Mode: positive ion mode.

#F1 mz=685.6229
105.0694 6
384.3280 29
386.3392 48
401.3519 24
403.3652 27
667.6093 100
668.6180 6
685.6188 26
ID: Likely formula C44H80N2O3 ([M+H]+, ion C44H81N2O3+). Class: Fatty Acyls. RT = 9.9 min.
Peak formulas, by exact mass: 685.6188 C44H81N2O3+ precursor; 667.6093 C44H79N2O2+ (H2O lost); 403.3652 C26H47N2O+; 401.3519 C26H45N2O+; 386.3392 C26H44NO+; 384.3280 C26H42NO+; 105.0694 C8H9+
Structure candidates for C44H80N2O3 [M+H]+, most likely first: 16% CCCCCCCCCCCCCCCCCC(=O)NCc1cccc(CNC(=O)CCCCCCCCCCC(O)CCCCCC)c1; 3% CCCCCCCCCCCCCCCCCC(=O)NCc1cccc(CNC(=O)CCCCCCCCCCCCCCCCCO)c1 (in silico); 81% not listed

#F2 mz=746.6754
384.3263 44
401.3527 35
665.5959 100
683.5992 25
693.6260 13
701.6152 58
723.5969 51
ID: Best ion formula, uncertain: C46H88N3O4+. This ion alone may not settle the call. RT = 9.9 min.
Peak formulas, by exact mass: 701.6152 C44H81N2O4+ (C2H7N lost); 693.6260 C46H81N2O2+ (2 H2O + NH3 lost); 665.5959 C44H77N2O2+ (C2H11NO2 lost); 401.3527 C26H45N2O+; 384.3263 C26H42NO+

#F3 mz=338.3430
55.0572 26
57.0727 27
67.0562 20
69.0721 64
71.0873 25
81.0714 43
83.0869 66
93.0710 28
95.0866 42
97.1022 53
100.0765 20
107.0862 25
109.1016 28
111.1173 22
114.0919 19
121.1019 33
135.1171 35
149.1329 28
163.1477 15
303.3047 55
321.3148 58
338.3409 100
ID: A weak lead: FA 22:1 amide, C22H43NO, [M+H]+. RT = 9.8 min.
Peak formulas, by exact mass: 338.3409 C22H44NO+ precursor; 321.3148 C22H41O+ (NH3 lost); 303.3047 C22H39+ (H2O + NH3 lost); 163.1477 C12H19+; 149.1329 C11H17+; 135.1171 C10H15+; 121.1019 C9H13+; 114.0919 C6H12NO+; 111.1173 C8H15+; 109.1016 C8H13+; 107.0862 C8H11+; 100.0765 C5H10NO+; 97.1022 C7H13+; 95.0866 C7H11+; 93.0710 C7H9+; 83.0869 C6H11+

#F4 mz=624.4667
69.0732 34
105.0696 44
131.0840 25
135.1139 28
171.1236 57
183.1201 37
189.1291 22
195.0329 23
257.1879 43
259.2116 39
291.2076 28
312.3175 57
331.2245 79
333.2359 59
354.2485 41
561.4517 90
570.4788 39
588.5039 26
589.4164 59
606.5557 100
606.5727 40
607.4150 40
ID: The ion is C39H62NO5+. A better scan would help confirm this. RT = 9.7 min

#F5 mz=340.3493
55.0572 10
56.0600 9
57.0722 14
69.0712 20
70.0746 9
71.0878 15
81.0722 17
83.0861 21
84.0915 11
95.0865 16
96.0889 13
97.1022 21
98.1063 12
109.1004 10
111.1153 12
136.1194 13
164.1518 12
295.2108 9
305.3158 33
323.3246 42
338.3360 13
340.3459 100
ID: Best ion formula, uncertain: C22H44NO+. What was isolated is the M+2 isotope of that ion. RT = 9.8 min

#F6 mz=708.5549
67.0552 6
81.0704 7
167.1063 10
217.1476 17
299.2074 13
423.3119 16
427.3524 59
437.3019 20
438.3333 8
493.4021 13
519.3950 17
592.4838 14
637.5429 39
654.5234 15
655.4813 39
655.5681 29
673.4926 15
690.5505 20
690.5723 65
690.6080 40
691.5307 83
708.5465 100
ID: Best ion formula, uncertain: C45H74NO5+. RT = 9.7 min.
Peak formulas, by exact mass: 691.5307 C45H71O5+ (NH3 lost); 690.5505 C45H72NO4+ (H2O lost); 654.5234 C45H68NO2+ (3 H2O lost); 592.4838 C43H62N+; 493.4021 C34H53O2+; 437.3019 C29H41O3+; 423.3119 C25H43O5+; 167.1063 C10H15O2+; 81.0704 C6H9+; 67.0552 C5H7+

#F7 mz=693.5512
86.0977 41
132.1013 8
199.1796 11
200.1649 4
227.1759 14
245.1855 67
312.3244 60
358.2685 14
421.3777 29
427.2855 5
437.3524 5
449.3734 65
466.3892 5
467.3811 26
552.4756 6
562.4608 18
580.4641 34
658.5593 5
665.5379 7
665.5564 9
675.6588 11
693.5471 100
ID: Best ion formula, uncertain: C39H73N4O6+. RT = 9.8 min.
Peak formulas, by exact mass: 693.5471 C39H73N4O6+ precursor; 665.5564 C38H73N4O5+ (CO lost); 580.4641 C33H62N3O5+; 437.3524 C24H45N4O3+; 358.2685 C18H36N3O4+; 312.3244 C20H42NO+; 245.1855 C12H25N2O3+; 227.1759 C12H23N2O2+; 200.1649 C11H22NO2+; 199.1796 C11H23N2O+; 132.1013 C6H14NO2+; 86.0977 C5H12N+

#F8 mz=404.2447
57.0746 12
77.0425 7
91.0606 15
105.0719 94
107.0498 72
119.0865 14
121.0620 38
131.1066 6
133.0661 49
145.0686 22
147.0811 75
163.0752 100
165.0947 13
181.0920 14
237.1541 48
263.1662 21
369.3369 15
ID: The ion is C23H34NO5+. A better scan would help confirm this. RT = 9.9 min.
Peak formulas, by exact mass: 263.1662 C16H23O3+; 163.0752 C10H11O2+; 147.0811 C10H11O+; 133.0661 C9H9O+; 131.1066 C7H15O2+; 119.0865 C9H11+; 107.0498 C7H7O+
Structure candidates for C23H30O5 [M+NH4]+, most likely first: 10% CCCCOCC(O)COc1ccc(Cc2ccc(OCC3CO3)cc2)cc1 (in silico); 90% not listed

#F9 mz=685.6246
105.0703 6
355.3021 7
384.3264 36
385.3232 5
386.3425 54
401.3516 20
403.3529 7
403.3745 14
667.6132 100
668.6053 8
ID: Likely formula C44H80N2O3 ([M+H]+, ion C44H81N2O3+). Class: Fatty Acyls. RT = 9.7 min.
Peak formulas, by exact mass: 667.6132 C44H79N2O2+ (H2O lost); 401.3516 C26H45N2O+; 386.3425 C26H44NO+; 385.3232 C25H41N2O+; 384.3264 C26H42NO+; 355.3021 C25H39O+; 105.0703 C8H9+
Structure candidates for C44H80N2O3 [M+H]+, most likely first: 16% CCCCCCCCCCCCCCCCCC(=O)NCc1cccc(CNC(=O)CCCCCCCCCCC(O)CCCCCC)c1; 3% CCCCCCCCCCCCCCCCCC(=O)NCc1cccc(CNC(=O)CCCCCCCCCCCCCCCCCO)c1 (in silico); 81% not listed

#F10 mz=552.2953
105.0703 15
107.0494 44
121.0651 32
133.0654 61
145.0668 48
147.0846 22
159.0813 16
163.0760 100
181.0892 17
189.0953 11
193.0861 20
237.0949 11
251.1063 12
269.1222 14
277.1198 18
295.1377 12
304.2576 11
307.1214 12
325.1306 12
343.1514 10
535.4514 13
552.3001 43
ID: Best ion formula, uncertain: C32H42NO7+. RT = 9.9 min.
Peak formulas, by exact mass: 552.3001 C32H42NO7+ precursor; 343.1514 C20H23O5+; 251.1063 C17H15O2+; 237.0949 C9H17O7+; 193.0861 C11H13O3+; 163.0760 C10H11O2+; 159.0813 C11H11O+; 133.0654 C9H9O+; 121.0651 C8H9O+; 107.0494 C7H7O+; 105.0703 C8H9+

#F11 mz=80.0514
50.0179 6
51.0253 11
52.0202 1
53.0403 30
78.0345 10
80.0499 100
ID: The ion is C5H6N+. RT = 9.9 min

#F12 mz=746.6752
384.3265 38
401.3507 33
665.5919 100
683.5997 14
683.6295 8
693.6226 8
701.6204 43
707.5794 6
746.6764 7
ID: Best ion formula, uncertain: C46H88N3O4+. This ion alone may not settle the call. RT = 9.9 min

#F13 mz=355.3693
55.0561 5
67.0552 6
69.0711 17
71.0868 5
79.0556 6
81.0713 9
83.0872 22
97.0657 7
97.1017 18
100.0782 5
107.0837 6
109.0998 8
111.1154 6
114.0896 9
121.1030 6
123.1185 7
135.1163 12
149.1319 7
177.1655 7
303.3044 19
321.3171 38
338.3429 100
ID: Best ion formula, uncertain: C22H47N2O+. RT = 9.8 min.
Peak formulas, by exact mass: 338.3429 C22H44NO+ (NH3 lost); 177.1655 C13H21+; 149.1319 C11H17+; 135.1163 C10H15+; 109.0998 C8H13+; 97.1017 C7H13+; 97.0657 C6H9O+; 81.0713 C6H9+; 79.0556 C6H7+; 71.0868 C5H11+; 69.0711 C5H9+; 67.0552 C5H7+

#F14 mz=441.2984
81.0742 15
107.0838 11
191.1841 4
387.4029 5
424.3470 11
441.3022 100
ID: Best ion formula, uncertain: C26H42NaO4+. A better scan would help confirm this. RT = 9.7 min

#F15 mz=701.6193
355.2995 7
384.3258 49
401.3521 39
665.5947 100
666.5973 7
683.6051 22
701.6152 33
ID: Tentatively CCCCCCC(O)CCCCCCCCCCC(=O)NCc1cccc(CNC(=O)CCCCCCCCCCC(O)CCCCCC)c1 or a related isomer (C44H80N2O4, [M+H]+). Class: Fatty Acyls. RT = 9.9 min.
Peak formulas, by exact mass: 701.6152 C44H81N2O4+ precursor; 683.6051 C44H79N2O3+ (H2O lost); 665.5947 C44H77N2O2+ (2 H2O lost); 401.3521 C26H45N2O+; 384.3258 C26H42NO+; 355.2995 C25H39O+
Structure candidates for C44H80N2O4 [M+H]+, most likely first: 55% CCCCCCC(O)CCCCCCCCCCC(=O)NCc1cccc(CNC(=O)CCCCCCCCCCC(O)CCCCCC)c1; 5% CCCCCCC(O)CCCCCCCCCCC(=O)NCc1ccc(CNC(=O)CCCCCCCCCCC(O)CCCCCC)cc1; 40% not listed

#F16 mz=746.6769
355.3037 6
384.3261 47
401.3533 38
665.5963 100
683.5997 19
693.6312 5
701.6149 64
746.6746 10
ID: Best ion formula, uncertain: C46H88N3O4+. This ion alone may not settle the call. RT = 9.9 min.
Peak formulas, by exact mass: 746.6746 C46H88N3O4+ precursor; 701.6149 C44H81N2O4+ (C2H7N lost); 693.6312 C46H81N2O2+ (2 H2O + NH3 lost); 665.5963 C44H77N2O2+ (C2H11NO2 lost); 401.3533 C26H45N2O+; 384.3261 C26H42NO+

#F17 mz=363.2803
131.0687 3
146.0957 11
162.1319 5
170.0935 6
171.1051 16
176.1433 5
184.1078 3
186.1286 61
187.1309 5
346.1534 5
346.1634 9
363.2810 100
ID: Tentatively Bis(2,6-diisopropylphenyl)carbodiimide, CC(C)c1cccc(C(C)C)c1N=C=Nc1c(C(C)C)cccc1C(C)C (C25H34N2, [M+H]+). RT = 9.9 min.
Peak formulas, by exact mass: 363.2810 C25H35N2+ precursor; 186.1286 C13H16N+; 176.1433 C12H18N+; 146.0957 C10H12N+
Structure candidates for C25H34N2 [M+H]+, most likely first: 55% Bis(2,6-diisopropylphenyl)carbodiimide, CC(C)c1cccc(C(C)C)c1N=C=Nc1c(C(C)C)cccc1C(C)C; 4% N,N'-bis[2,3-di(propan-2-yl)phenyl]methanediimine, CC(C)c1cccc(N=C=Nc2cccc(C(C)C)c2C(C)C)c1C(C)C; 4% CC(C)c1ccc(N=C=Nc2c(C(C)C)cccc2C(C)C)c(C(C)C)c1; 37% not listed

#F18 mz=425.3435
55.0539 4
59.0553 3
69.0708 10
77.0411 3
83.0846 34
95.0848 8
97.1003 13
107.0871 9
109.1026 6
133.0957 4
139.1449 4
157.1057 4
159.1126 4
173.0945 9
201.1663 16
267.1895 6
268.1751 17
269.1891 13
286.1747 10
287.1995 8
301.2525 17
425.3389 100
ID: Best ion formula, uncertain: C29H45O2+. A better scan would help confirm this. RT = 9.8 min.
Peak formulas, by exact mass: 425.3389 C29H45O2+ precursor; 301.2525 C21H33O+; 287.1995 C19H27O2+; 269.1891 C19H25O+; 109.1026 C8H13+; 107.0871 C8H11+; 97.1003 C7H13+; 95.0848 C7H11+; 83.0846 C6H11+; 69.0708 C5H9+; 55.0539 C4H7+

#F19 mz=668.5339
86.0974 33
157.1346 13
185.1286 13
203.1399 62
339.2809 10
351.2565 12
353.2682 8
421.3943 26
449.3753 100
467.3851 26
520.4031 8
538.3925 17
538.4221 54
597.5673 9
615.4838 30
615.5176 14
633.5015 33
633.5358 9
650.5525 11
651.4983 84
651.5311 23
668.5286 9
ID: Likely formula C36H66N4O6 ([M+NH4]+, ion C36H70N5O6+). A better scan would help confirm this. RT = 9.7 min.
Peak formulas, by exact mass: 668.5286 C36H70N5O6+ precursor; 615.4838 C36H63N4O4+ (2 H2O + NH3 lost); 538.3925 C28H52N5O5+; 467.3851 C27H51N2O4+; 449.3753 C27H49N2O3+; 339.2809 C23H35N2+; 203.1399 C9H19N2O3+; 185.1286 C9H17N2O2+; 157.1346 C8H17N2O+; 86.0974 C5H12N+

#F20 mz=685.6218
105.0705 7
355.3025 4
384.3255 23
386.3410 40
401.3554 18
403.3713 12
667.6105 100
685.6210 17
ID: Likely formula C44H80N2O3 ([M+H]+, ion C44H81N2O3+). Class: Fatty Acyls. RT = 9.9 min.
Peak formulas, by exact mass: 685.6210 C44H81N2O3+ precursor; 667.6105 C44H79N2O2+ (H2O lost); 403.3713 C26H47N2O+; 401.3554 C26H45N2O+; 386.3410 C26H44NO+; 384.3255 C26H42NO+; 355.3025 C25H39O+; 105.0705 C8H9+
Structure candidates for C44H80N2O3 [M+H]+, most likely first: 16% CCCCCCCCCCCCCCCCCC(=O)NCc1cccc(CNC(=O)CCCCCCCCCCC(O)CCCCCC)c1; 3% CCCCCCCCCCCCCCCCCC(=O)NCc1cccc(CNC(=O)CCCCCCCCCCCCCCCCCO)c1 (in silico); 81% not listed

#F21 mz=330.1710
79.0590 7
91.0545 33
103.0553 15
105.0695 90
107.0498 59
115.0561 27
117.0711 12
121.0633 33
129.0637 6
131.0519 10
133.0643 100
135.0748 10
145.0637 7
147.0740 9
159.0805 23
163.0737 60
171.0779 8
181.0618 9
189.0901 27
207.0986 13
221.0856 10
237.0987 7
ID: Tentatively c1cc(OCC2CO2)ccc1Cc1ccc(OCC2CO2)cc1 or a related isomer (C19H20O4, [M+NH4]+). Class: Benzene and substituted derivatives. RT = 9.8 min.
Peak formulas, by exact mass: 189.0901 C12H13O2+; 159.0805 C11H11O+; 145.0637 C10H9O+; 133.0643 C9H9O+; 117.0711 C9H9+; 107.0498 C7H7O+; 105.0695 C8H9+; 103.0553 C8H7+; 91.0545 C7H7+
Structure candidates for C19H20O4 [M+NH4]+, most likely first: 30% c1cc(OCC2CO2)ccc1Cc1ccc(OCC2CO2)cc1; 12% c1ccc(OCC2CO2)c(Cc2ccccc2OCC2CO2)c1; 7% c1ccc(OCC2CO2)c(Cc2ccc(OCC3CO3)cc2)c1; 51% not listed

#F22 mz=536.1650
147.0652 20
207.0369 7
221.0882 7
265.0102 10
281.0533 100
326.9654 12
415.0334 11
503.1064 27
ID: Reads as siloxane background ion. RT = 9.7 min

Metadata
Source given for the study: unidentified soil organisms
Instrument: TripleTOF 5600
Study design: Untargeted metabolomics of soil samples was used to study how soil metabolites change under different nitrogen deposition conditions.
Method: positive mode, TripleTOF 5600
Material: soil
Title: Nitrogen deposition soil samples
MassIVE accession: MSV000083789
